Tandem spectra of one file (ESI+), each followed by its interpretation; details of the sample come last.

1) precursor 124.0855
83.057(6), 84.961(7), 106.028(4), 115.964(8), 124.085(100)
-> Tentative composition C6H10N3+. A better scan would help confirm this. tR 598 s.

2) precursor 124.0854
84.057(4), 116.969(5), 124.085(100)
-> Tentative composition C6H10N3+. A better scan would help confirm this. tR 595 s.

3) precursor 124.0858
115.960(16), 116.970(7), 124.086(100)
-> Tentative composition C6H10N3+. A better scan would help confirm this. tR 595 s.

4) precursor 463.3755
97.101(5) (C7H13+), 109.101(3), 135.114(3), 139.073(3), 149.094(5) (C10H13O+), 163.110(5) (C11H15O+), 165.090(52) (C10H13O2+), 166.092(11), 173.096(3), 177.091(6) (C11H13O2+), 203.105(5) (C13H15O2+), 203.137(3), 205.120(14) (C13H17O2+), 219.139(4), 231.139(5), 399.350(4), 427.356(100) (C29H47O2+), 428.361(30), 429.372(3), 445.360(4), 446.374(3), 461.318(5)
-> [M+H]+ of C29H50O4; a weak lead is Cc1c(C)c2c(c(C)c1O)CCC(C)(CCCC(C)CCCC(C)(O)CCCC(C)(C)O)O2 or something close to it. Class: Prenol lipids. tR 604 s.
Possible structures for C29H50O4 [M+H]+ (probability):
  Cc1c(C)c2c(c(C)c1O)CCC(C)(CCCC(C)CCCC(C)(O)CCCC(C)(C)O)O2: 37%
  CC1=C(C)C(=O)C(CCC(C)(O)CCCC(C)CCCC(C)CCCC(C)(C)O)=C(C)C1=O: 10%
  Cc1c(C)c2c(c(C)c1O)CCC(C)(CCCC(C)CC(O)CC(C)CCCC(C)(C)O)O2: 9%
  Cc1c(C)c2c(c(C)c1O)CC(O)C(C)(CCCC(C)CCCC(C)CCCC(C)CO)O2 (in silico): 4%
  none of these: 40%

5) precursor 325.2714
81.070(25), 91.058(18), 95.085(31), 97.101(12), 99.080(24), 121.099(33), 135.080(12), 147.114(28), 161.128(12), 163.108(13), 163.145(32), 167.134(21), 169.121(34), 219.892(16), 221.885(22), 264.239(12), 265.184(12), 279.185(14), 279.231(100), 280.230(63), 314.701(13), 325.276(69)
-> Low-mass fragments fit 97.101 C7H13+, 81.070 C6H9+. tR 607 s.

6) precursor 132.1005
86.096(99) (C5H12N+), 87.103(12), 102.953(6), 109.018(8), 111.016(18), 115.964(7), 120.023(7), 121.024(8), 132.102(100) (C6H14NO2+ precursor)
-> [M+H]+ of C6H13NO2; a weak lead is Leucine, CC(C)CC(N)C(=O)O or something close to it. A better scan would help confirm this. tR 601 s.
Possible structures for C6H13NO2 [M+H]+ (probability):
  Leucine, CC(C)CC(N)C(=O)O: 58%
  Isoleucine, CCC(C)C(N)C(=O)O: 8%
  none of these: 34%

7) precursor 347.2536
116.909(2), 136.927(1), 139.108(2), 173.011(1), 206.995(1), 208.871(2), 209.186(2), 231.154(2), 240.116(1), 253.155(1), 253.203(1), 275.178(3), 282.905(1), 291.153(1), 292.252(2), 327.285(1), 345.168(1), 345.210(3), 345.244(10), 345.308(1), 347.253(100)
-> Tentative composition C20H36NaO3+. A better scan would help confirm this. tR 605 s.

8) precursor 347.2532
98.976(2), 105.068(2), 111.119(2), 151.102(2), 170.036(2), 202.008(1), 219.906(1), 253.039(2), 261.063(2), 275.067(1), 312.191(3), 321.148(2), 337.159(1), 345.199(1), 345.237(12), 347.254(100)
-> Tentative composition C20H36NaO3+. A better scan would help confirm this. tR 604 s.

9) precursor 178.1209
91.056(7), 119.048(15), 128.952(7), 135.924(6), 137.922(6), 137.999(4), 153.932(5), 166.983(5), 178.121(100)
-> The ion is C11H16NO+. A better scan would help confirm this. tR 601 s.

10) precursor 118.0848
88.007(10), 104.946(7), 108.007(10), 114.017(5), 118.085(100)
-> Tentative composition C5H12NO2+. A better scan would help confirm this. tR 599 s.

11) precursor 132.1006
86.097(85) (C5H12N+), 87.099(9), 106.012(6), 111.019(12), 120.021(4), 121.969(5), 132.099(100) (C6H14NO2+ precursor)
-> Ion C6H14NO2+, likely [M+H]+ of C6H13NO2; structure open. A better scan would help confirm this. tR 600 s.
Possible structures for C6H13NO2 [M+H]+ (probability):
  Isoleucine, CCC(C)C(N)C(=O)O: 30%
  Leucine, CC(C)CC(N)C(=O)O: 4%
  none of these: 66%

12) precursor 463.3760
95.085(3), 97.100(3), 111.117(3), 149.097(8), 163.110(3), 165.089(43) (C10H13O2+), 177.086(6), 189.088(3), 191.104(2), 193.118(3), 205.120(10) (C13H17O2+), 219.136(6) (C14H19O2+), 231.135(2), 340.294(3), 345.277(4), 358.273(3), 399.325(4), 399.355(3), 427.356(100) (C29H47O2+), 428.362(28), 445.365(6) (C29H49O3+), 447.371(2)
-> [M+H]+ of C29H50O4; a weak lead is Cc1c(C)c2c(c(C)c1O)CCC(C)(CCCC(C)CCCC(C)(O)CCCC(C)(C)O)O2 or something close to it. Class: Prenol lipids. tR 606 s.
Possible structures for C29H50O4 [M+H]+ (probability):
  Cc1c(C)c2c(c(C)c1O)CCC(C)(CCCC(C)CCCC(C)(O)CCCC(C)(C)O)O2: 37%
  CC1=C(C)C(=O)C(CCC(C)(O)CCCC(C)CCCC(C)CCCC(C)(C)O)=C(C)C1=O: 10%
  Cc1c(C)c2c(c(C)c1O)CCC(C)(CCCC(C)CC(O)CC(C)CCCC(C)(C)O)O2: 9%
  Cc1c(C)c2c(c(C)c1O)CC(O)C(C)(CCCC(C)CCCC(C)CCCC(C)CO)O2 (in silico): 4%
  none of these: 40%

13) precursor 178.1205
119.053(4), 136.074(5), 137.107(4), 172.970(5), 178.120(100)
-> The ion is C11H16NO+. A better scan would help confirm this. tR 608 s.

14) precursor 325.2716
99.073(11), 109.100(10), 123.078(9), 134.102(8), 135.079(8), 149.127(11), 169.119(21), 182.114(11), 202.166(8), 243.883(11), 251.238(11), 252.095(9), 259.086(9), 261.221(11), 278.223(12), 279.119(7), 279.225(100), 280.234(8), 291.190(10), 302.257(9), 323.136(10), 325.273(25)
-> Tentative composition C20H37O3+. A better scan would help confirm this. Some main peaks are unassigned, so the spectrum may be mixed. tR 608 s.

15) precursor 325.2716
83.048(16) (C5H7O+), 95.084(13) (C7H11+), 127.111(22) (C8H15O+), 135.118(29), 139.110(17) (C9H15O+), 142.129(17), 147.115(12) (C11H15+), 167.141(23) (C11H19O+), 169.156(18) (C11H21O+), 173.135(11), 181.114(14), 183.142(23), 184.141(15), 189.120(12), 209.154(21) (C13H21O2+), 223.118(12), 224.149(14), 235.131(13), 263.851(14), 279.229(100) (C18H31O2+), 280.227(12), 321.752(16)
-> Tentative composition C20H37O3+. tR 609 s.

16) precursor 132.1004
86.096(82) (C5H12N+), 87.098(10), 88.006(7), 89.002(6), 97.008(7), 109.018(5), 110.015(6), 111.021(7), 114.089(3), 115.965(8), 121.964(6), 132.101(100) (C6H14NO2+ precursor)
-> [M+H]+ of C6H13NO2; a weak lead is Leucine, CC(C)CC(N)C(=O)O or something close to it. A better scan would help confirm this. tR 599 s.
Possible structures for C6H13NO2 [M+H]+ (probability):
  Leucine, CC(C)CC(N)C(=O)O: 58%
  Isoleucine, CCC(C)C(N)C(=O)O: 8%
  none of these: 34%

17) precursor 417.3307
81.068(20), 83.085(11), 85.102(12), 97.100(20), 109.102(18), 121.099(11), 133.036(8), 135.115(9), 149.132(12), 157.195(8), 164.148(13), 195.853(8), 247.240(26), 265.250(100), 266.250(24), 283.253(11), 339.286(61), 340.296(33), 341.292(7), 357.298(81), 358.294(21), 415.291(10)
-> Formula candidates: C22H45N2O5+ (score 0.25, explains 74%). Low-mass fragments fit 157.195 C11H25+, 149.132 C11H17+, 97.100 C7H13+, 85.102 C6H13+, 83.085 C6H11+. tR 591 s.

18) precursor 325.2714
83.085(9) (C6H11+), 93.069(19) (C7H9+), 95.083(13) (C7H11+), 107.077(12), 109.101(10) (C8H13+), 133.083(8), 135.121(13), 141.127(31) (C9H17O+), 142.130(10), 153.129(18), 169.155(9), 181.155(9) (C12H21O+), 183.111(9), 183.136(68) (C11H19O2+), 187.142(8), 247.744(9), 251.234(14) (C17H31O+), 252.243(15), 261.219(8) (C18H29O+), 279.231(100) (C18H31O2+), 280.235(9), 325.270(28) (C20H37O3+ precursor)
-> Ion C20H37O3+, likely [M+H]+ of C20H36O3; structure open. tR 611 s.

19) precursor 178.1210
119.049(24) (C8H7O+), 131.000(3), 133.071(5), 155.969(6), 178.119(100) (C11H16NO+ precursor)
-> Tentative composition C11H16NO+. tR 608 s.

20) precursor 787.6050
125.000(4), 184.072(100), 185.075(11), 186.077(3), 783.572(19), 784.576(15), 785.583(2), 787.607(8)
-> Tentative composition C44H85NO8P+. What was isolated is the M+1 isotope of that ion. tR 598 s.

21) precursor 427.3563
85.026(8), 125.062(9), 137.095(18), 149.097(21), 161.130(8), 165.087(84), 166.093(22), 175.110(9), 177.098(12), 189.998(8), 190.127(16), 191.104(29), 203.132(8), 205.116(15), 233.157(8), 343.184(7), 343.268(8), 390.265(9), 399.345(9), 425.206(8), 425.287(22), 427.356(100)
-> Tentative composition C29H47O2+. Some main peaks are unassigned, so the spectrum may be mixed. tR 606 s.

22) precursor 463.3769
123.118(3), 149.094(3), 163.111(4), 165.089(58) (C10H13O2+), 166.090(4), 177.087(4), 179.108(2), 189.124(4), 191.102(3), 203.105(4) (C13H15O2+), 204.963(2), 205.119(8) (C13H17O2+), 219.136(5) (C14H19O2+), 231.136(4) (C15H19O2+), 275.197(3), 331.253(3), 385.346(3), 427.356(100) (C29H47O2+), 428.358(20), 429.349(3), 445.368(8) (C29H49O3+), 461.329(3)
-> [M+H]+ of C29H50O4; a weak lead is Cc1c(C)c2c(c(C)c1O)CCC(C)(CCCC(C)CCCC(C)(O)CCCC(C)(C)O)O2 or something close to it. tR 605 s.
Possible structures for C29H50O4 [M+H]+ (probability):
  Cc1c(C)c2c(c(C)c1O)CCC(C)(CCCC(C)CCCC(C)(O)CCCC(C)(C)O)O2: 37%
  CC1=C(C)C(=O)C(CCC(C)(O)CCCC(C)CCCC(C)CCCC(C)(C)O)=C(C)C1=O: 10%
  Cc1c(C)c2c(c(C)c1O)CCC(C)(CCCC(C)CC(O)CC(C)CCCC(C)(C)O)O2: 9%
  Cc1c(C)c2c(c(C)c1O)CC(O)C(C)(CCCC(C)CCCC(C)CCCC(C)CO)O2 (in silico): 4%
  none of these: 40%

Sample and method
Sample origin: Mus musculus
Mass spectrometer: maXis
Study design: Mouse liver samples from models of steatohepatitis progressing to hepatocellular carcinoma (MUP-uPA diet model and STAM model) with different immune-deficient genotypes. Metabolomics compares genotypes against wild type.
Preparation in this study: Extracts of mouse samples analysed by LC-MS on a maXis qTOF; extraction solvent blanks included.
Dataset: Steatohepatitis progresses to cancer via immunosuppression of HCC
